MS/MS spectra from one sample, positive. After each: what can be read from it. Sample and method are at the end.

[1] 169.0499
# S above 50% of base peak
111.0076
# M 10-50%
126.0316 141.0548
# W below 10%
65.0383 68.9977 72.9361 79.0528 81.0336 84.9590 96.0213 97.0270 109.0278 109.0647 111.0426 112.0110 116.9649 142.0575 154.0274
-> [M+H]+ of C8H8O4; best candidate, uncertain: 2,6-Dimethoxyquinone, COC1=CC(=O)C=C(OC)C1=O. Likely class: Organooxygen compounds. Retention time: 1.8 min.
Ranked candidates for C8H8O4 [M+H]+: 2,6-Dimethoxyquinone, COC1=CC(=O)C=C(OC)C1=O: 59% | 2,5-Dimethoxy-1,4-benzoquinone, COC1=CC(=O)C(OC)=CC1=O: 14% | 4,5-dimethoxycyclohexa-3,5-diene-1,2-dione, COC1=CC(=O)C(=O)C=C1OC: 5% | 3,5-dimethoxycyclohexa-3,5-diene-1,2-dione, COC1=CC(=O)C(=O)C(OC)=C1: 4% | something else: 18%
Fragment ions: 141.0548 = C7H9O3+ | 126.0316 = C6H6O3+• | 111.0076 = C5H3O3+ | 68.9977 = C3HO2+

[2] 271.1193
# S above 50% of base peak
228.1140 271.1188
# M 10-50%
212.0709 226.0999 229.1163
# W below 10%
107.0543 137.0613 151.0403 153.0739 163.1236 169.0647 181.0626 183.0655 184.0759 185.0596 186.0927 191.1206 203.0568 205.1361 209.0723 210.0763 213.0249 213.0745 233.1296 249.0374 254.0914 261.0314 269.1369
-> Ion formula probably C14H15N4O2+. Retention time: 1.8 min.
Fragment ions: 271.1188 = C14H15N4O2+ (precursor) | 228.1140 = C13H14N3O+ | 226.0999 = C13H12N3O+ | 212.0709 = C13H10NO2+ | 209.0723 = C13H9N2O+ | 203.0568 = C9H7N4O2+ | 186.0927 = C12H12NO+ | 184.0759 = C12H10NO+ | 137.0613 = C8H9O2+

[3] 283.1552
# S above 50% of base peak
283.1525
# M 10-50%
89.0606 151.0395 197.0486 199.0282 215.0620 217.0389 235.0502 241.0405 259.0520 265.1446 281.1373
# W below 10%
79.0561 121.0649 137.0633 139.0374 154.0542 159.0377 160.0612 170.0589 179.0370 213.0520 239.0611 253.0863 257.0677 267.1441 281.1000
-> Mass differences fit H2O to 265.1446. Low-mass fragments fit 89.0606 C4H9O2+. Commonly read as 89.0606 (polyethylene glycol unit), though other structures fit. Retention time: 1.8 min.

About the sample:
Species named by the depositors: Mus musculus
Instrument: impact
Preparation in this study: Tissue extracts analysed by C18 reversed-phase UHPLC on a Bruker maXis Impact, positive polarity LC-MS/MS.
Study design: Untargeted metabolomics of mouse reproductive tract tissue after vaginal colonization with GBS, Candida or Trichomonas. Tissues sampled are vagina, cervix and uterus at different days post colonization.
Run details: method: C18 RP-UHPLC positive maXis Impact
